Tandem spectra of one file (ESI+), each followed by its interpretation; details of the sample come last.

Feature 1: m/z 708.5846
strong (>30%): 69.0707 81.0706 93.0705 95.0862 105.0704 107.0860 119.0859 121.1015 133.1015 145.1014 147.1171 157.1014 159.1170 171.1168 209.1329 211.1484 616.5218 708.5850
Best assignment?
Fragments with one fitting formula: 147.1171 C11H15+, 145.1014 C11H13+, 133.1015 C10H13+, 121.1015 C9H13+, 119.0859 C9H11+, 107.0860 C8H11+, 105.0704 C8H9+, 95.0862 C7H11+, 93.0705 C7H9+, 81.0706 C6H9+. RT = 19.3 min

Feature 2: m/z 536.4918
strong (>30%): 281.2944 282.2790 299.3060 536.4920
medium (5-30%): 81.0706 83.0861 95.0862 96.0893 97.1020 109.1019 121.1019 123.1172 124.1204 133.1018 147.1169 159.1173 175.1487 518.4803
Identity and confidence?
Fragments with one fitting formula: 159.1173 C12H15+, 133.1018 C10H13+, 123.1172 C9H15+, 121.1019 C9H13+, 109.1019 C8H13+, 97.1020 C7H13+, 95.0862 C7H11+, 83.0861 C6H11+, 81.0706 C6H9+. RT = 20.0 min

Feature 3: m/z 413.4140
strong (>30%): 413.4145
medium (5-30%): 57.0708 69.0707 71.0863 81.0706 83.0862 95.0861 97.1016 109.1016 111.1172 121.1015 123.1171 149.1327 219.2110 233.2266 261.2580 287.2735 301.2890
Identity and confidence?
Best ion formula, uncertain: C30H53+. (p = 0.59). RT = 20.1 min.
Peak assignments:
57.0708 = C4H9+
69.0707 = C5H9+
71.0863 = C5H11+
81.0706 = C6H9+
83.0862 = C6H11+
95.0861 = C7H11+
97.1016 = C7H13+
109.1016 = C8H13+
111.1172 = C8H15+
121.1015 = C9H13+
123.1171 = C9H15+
149.1327 = C11H17+
219.2110 = C16H27+
233.2266 = C17H29+
261.2580 = C19H33+
413.4145 = C30H53+ precursor

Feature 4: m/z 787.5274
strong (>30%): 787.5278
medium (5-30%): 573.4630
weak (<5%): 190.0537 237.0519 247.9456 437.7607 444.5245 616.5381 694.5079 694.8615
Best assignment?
Composition C51H72NaO5+; not identified further. This ion alone may not settle the call. RT = 20.1 min

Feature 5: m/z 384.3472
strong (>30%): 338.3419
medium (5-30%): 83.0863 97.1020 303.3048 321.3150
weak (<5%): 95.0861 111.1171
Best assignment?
Composition C23H46NO3+; not identified further. RT = 19.9 min

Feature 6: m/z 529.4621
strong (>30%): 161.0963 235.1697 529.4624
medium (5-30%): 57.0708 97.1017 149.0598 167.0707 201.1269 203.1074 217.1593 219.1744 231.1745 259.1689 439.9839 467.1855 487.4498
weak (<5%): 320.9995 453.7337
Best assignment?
Best ion formula, uncertain: C35H61O3+. (p = 0.61). RT = 19.6 min.
Peak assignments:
57.0708 = C4H9+
97.1017 = C7H13+
149.0598 = C9H9O2+
161.0963 = C11H13O+
167.0707 = C9H11O3+
203.1074 = C13H15O2+
217.1593 = C15H21O+
231.1745 = C16H23O+
235.1697 = C15H23O2+
529.4624 = C35H61O3+ precursor
Candidates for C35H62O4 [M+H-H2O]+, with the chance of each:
CCCCCCCCCCCCCCCCCCOC(=O)CC(O)c1cc(C(C)(C)C)c(O)c(C(C)(C)C)c1, p=30%
none of these, p=70%

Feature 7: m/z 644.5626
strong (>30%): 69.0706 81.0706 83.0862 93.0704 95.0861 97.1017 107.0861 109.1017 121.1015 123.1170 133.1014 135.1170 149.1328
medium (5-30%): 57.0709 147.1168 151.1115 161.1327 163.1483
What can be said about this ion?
Likely formula C41H70O4 ([M+NH4]+, ion C41H74NO4+). (p = 0.78). RT = 19.0 min.
Peak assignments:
57.0709 = C4H9+
69.0706 = C5H9+
81.0706 = C6H9+
83.0862 = C6H11+
93.0704 = C7H9+
95.0861 = C7H11+
97.1017 = C7H13+
107.0861 = C8H11+
109.1017 = C8H13+
121.1015 = C9H13+
123.1170 = C9H15+
133.1014 = C10H13+
135.1170 = C10H15+
147.1168 = C11H15+
149.1328 = C11H17+
151.1115 = C10H15O+
161.1327 = C12H17+
163.1483 = C12H19+

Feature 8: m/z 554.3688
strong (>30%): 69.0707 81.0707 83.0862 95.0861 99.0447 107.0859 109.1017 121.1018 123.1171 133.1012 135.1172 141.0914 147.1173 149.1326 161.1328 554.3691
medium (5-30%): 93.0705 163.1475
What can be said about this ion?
Fragments with one fitting formula: 161.1328 C12H17+, 147.1173 C11H15+, 141.0914 C8H13O2+, 135.1172 C10H15+, 123.1171 C9H15+, 121.1018 C9H13+, 109.1017 C8H13+, 107.0859 C8H11+, 99.0447 C5H7O2+, 95.0861 C7H11+, 93.0705 C7H9+, 83.0862 C6H11+, 81.0707 C6H9+. Ranked ion formulas (unconfirmed): C30H52NO8+ (score 0.41, explains 74%). RT = 20.0 min

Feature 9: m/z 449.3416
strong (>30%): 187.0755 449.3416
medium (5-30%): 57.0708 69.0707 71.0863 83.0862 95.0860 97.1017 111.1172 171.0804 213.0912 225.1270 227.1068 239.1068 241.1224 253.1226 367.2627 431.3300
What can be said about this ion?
Best ion formula, uncertain: C31H45O2+. Class: Prenol lipids. (p = 0.88). RT = 19.6 min.
Peak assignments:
57.0708 = C4H9+
69.0707 = C5H9+
71.0863 = C5H11+
83.0862 = C6H11+
95.0860 = C7H11+
97.1017 = C7H13+
111.1172 = C8H15+
171.0804 = C12H11O+
187.0755 = C12H11O2+
213.0912 = C14H13O2+
227.1068 = C15H15O2+
253.1226 = C17H17O2+
449.3416 = C31H45O2+ precursor
Candidates, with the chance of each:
CC(=CCC1=C(C)C(=O)c2ccccc2C1=O)CCC=C(C)CCCC(C)CCCC(C)C as [M+H]+, p=30%
CC1=C(C=CC(C)(O)CCCC(C)CCCC(C)CCCC(C)C)C(=O)c2ccccc2C1=O as [M+H-H2O]+, p=4%
none of these, p=66%

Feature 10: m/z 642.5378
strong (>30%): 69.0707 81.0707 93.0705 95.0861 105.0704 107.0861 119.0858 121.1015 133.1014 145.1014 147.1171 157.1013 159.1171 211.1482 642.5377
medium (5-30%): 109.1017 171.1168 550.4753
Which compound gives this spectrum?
Fragments with one fitting formula: 147.1171 C11H15+, 145.1014 C11H13+, 133.1014 C10H13+, 121.1015 C9H13+, 119.0858 C9H11+, 109.1017 C8H13+, 107.0861 C8H11+, 105.0704 C8H9+, 95.0861 C7H11+, 93.0705 C7H9+, 81.0707 C6H9+, 69.0707 C5H9+. RT = 19.4 min

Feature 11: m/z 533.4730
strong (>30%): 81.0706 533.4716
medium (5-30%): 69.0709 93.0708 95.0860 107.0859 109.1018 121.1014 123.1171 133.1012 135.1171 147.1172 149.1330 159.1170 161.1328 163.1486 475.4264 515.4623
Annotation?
Ranked ion formulas (unconfirmed): C38H61O+ (score 0.79, explains 78%). Under C38H61O+: fragment formulas: 515.4623 C38H59+, 163.1486 C12H19+, 161.1328 C12H17+, 159.1170 C12H15+, 149.1330 C11H17+, 147.1172 C11H15+, 135.1171 C10H15+, 133.1012 C10H13+, 123.1171 C9H15+, 121.1014 C9H13+, 109.1018 C8H13+, 107.0859 C8H11+, 95.0860 C7H11+, 93.0708 C7H9+, 81.0706 C6H9+, 69.0709 C5H9+. RT = 18.7 min

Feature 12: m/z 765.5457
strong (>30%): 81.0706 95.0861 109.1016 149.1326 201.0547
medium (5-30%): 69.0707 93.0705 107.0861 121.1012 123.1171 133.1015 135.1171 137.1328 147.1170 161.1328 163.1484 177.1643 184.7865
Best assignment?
Best ion formula, uncertain: C51H73O5+. This ion alone may not settle the call. (p = 0.84). RT = 19.7 min.
Peak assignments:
69.0707 = C5H9+
81.0706 = C6H9+
93.0705 = C7H9+
95.0861 = C7H11+
107.0861 = C8H11+
109.1016 = C8H13+
121.1012 = C9H13+
123.1171 = C9H15+
133.1015 = C10H13+
135.1171 = C10H15+
137.1328 = C10H17+
147.1170 = C11H15+
149.1326 = C11H17+
161.1328 = C12H17+
163.1484 = C12H19+
177.1643 = C13H21+
201.0547 = C12H9O3+

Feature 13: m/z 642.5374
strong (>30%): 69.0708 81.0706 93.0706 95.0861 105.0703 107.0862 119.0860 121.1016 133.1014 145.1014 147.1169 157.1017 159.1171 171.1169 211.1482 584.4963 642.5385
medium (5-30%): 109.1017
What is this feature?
Fragments with one fitting formula: 159.1171 C12H15+, 157.1017 C12H13+, 145.1014 C11H13+, 133.1014 C10H13+, 121.1016 C9H13+, 119.0860 C9H11+, 109.1017 C8H13+, 107.0862 C8H11+, 105.0703 C8H9+, 95.0861 C7H11+, 93.0706 C7H9+, 81.0706 C6H9+. RT = 19.9 min

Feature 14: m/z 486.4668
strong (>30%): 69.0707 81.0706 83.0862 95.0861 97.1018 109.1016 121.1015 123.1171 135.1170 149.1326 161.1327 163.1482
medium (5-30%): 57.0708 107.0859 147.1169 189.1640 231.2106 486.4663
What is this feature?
Best ion formula, uncertain: C33H60NO+. (p = 0.55). RT = 19.9 min.
Peak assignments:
57.0708 = C4H9+
69.0707 = C5H9+
81.0706 = C6H9+
83.0862 = C6H11+
95.0861 = C7H11+
97.1018 = C7H13+
107.0859 = C8H11+
109.1016 = C8H13+
121.1015 = C9H13+
123.1171 = C9H15+
135.1170 = C10H15+
147.1169 = C11H15+
149.1326 = C11H17+
161.1327 = C12H17+
163.1482 = C12H19+
189.1640 = C14H21+
486.4663 = C33H60NO+ precursor

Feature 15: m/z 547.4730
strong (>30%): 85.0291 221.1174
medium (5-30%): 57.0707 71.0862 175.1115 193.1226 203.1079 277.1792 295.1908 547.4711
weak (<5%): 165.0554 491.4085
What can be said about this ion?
Best ion formula, uncertain: C35H63O4+. This ion alone may not settle the call. (p = 0.90). RT = 18.7 min.
Peak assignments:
57.0707 = C4H9+
71.0862 = C5H11+
85.0291 = C4H5O2+
165.0554 = C9H9O3+
193.1226 = C12H17O2+
203.1079 = C13H15O2+
221.1174 = C13H17O3+
295.1908 = C17H27O4+
547.4711 = C35H63O4+ precursor

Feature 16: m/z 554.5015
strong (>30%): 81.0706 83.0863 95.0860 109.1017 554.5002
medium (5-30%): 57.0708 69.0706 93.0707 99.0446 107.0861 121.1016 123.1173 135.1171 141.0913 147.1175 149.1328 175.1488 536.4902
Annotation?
Fragments with one fitting formula: 149.1328 C11H17+, 147.1175 C11H15+, 141.0913 C8H13O2+, 135.1171 C10H15+, 123.1173 C9H15+, 121.1016 C9H13+, 109.1017 C8H13+, 107.0861 C8H11+, 99.0446 C5H7O2+, 95.0860 C7H11+, 93.0707 C7H9+, 83.0863 C6H11+, 81.0706 C6H9+, 69.0706 C5H9+. RT = 19.9 min

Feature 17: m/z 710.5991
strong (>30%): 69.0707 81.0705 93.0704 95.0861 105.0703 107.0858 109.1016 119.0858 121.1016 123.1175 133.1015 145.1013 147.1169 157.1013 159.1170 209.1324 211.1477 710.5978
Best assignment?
Fragments with one fitting formula: 133.1015 C10H13+, 123.1175 C9H15+, 121.1016 C9H13+, 119.0858 C9H11+, 109.1016 C8H13+, 107.0858 C8H11+, 105.0703 C8H9+, 95.0861 C7H11+, 93.0704 C7H9+, 81.0705 C6H9+, 69.0707 C5H9+. RT = 20.0 min

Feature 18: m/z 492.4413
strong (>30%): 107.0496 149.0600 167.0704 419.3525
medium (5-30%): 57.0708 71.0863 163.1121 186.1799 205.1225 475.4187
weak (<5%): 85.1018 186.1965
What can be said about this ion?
Tentatively octadecyl 3-(3-tert-butyl-4-hydroxyphenyl)propanoate, CCCCCCCCCCCCCCCCCCOC(=O)CCc1ccc(O)c(C(C)(C)C)c1 or a related isomer (C31H54O3, [M+NH4]+). Class: Fatty Acyls. (p = 0.52). RT = 19.6 min.
Peak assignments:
57.0708 = C4H9+
71.0863 = C5H11+
85.1018 = C6H13+
107.0496 = C7H7O+
149.0600 = C9H9O2+
163.1121 = C11H15O+
167.0704 = C9H11O3+
205.1225 = C13H17O2+
Candidates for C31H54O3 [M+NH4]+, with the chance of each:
octadecyl 3-(3-tert-butyl-4-hydroxyphenyl)propanoate, CCCCCCCCCCCCCCCCCCOC(=O)CCc1ccc(O)c(C(C)(C)C)c1, p=41%
tetradecyl 3-(3,5-ditert-butyl-4-hydroxyphenyl)propanoate, CCCCCCCCCCCCCCOC(=O)CCc1cc(C(C)(C)C)c(O)c(C(C)(C)C)c1, p=4%
none of these, p=55%

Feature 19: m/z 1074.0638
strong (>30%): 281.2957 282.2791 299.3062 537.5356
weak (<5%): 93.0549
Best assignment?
Best ion formula, uncertain: C68H137N4O4+. (p = 0.84). RT = 20.1 min.
Peak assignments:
93.0549 = C3H9O3+
281.2957 = C18H37N2+
299.3062 = C18H39N2O+

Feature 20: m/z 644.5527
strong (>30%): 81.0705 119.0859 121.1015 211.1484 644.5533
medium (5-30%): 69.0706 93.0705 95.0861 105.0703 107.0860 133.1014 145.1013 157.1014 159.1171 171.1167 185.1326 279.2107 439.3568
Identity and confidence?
Fragments with one fitting formula: 133.1014 C10H13+, 121.1015 C9H13+, 119.0859 C9H11+, 107.0860 C8H11+, 105.0703 C8H9+, 95.0861 C7H11+, 93.0705 C7H9+, 81.0705 C6H9+, 69.0706 C5H9+. RT = 20.1 min

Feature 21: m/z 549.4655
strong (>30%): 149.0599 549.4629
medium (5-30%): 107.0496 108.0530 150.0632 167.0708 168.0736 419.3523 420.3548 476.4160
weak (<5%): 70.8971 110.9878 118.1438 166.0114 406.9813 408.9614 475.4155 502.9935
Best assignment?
Fragments with one fitting formula: 107.0496 C7H7O+. RT = 18.8 min

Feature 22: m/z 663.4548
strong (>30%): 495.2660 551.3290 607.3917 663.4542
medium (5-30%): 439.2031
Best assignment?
Composition C42H64O4P+; not identified further. RT = 18.6 min

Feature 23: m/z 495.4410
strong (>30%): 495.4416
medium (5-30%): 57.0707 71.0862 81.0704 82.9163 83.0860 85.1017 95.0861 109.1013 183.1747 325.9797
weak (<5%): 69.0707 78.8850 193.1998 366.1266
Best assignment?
Best ion formula, uncertain: C31H59O4+. RT = 18.6 min.
Peak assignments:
57.0707 = C4H9+
69.0707 = C5H9+
71.0862 = C5H11+
81.0704 = C6H9+
83.0860 = C6H11+
85.1017 = C6H13+
95.0861 = C7H11+
109.1013 = C8H13+
183.1747 = C12H23O+
495.4416 = C31H59O4+ precursor

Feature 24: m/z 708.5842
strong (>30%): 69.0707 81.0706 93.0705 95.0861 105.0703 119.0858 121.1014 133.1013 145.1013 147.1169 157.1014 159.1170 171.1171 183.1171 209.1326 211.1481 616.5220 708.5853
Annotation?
Fragments with one fitting formula: 121.1014 C9H13+, 119.0858 C9H11+, 105.0703 C8H9+, 95.0861 C7H11+, 93.0705 C7H9+, 81.0706 C6H9+. RT = 20.1 min

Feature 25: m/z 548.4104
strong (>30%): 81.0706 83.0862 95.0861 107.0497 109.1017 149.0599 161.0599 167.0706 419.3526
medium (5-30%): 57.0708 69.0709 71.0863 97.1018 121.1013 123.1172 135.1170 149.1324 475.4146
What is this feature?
Fragments with one fitting formula: 135.1170 C10H15+, 123.1172 C9H15+, 121.1013 C9H13+, 109.1017 C8H13+, 107.0497 C7H7O+, 97.1018 C7H13+, 95.0861 C7H11+, 83.0862 C6H11+, 81.0706 C6H9+, 71.0863 C5H11+. RT = 19.9 min

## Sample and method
Organism or sample type: Halapricum desulfurican
Instrument: Q Exactive
Sample metadata: material: archaeal cells, intact polar lipids; strain: HSR12-1
Data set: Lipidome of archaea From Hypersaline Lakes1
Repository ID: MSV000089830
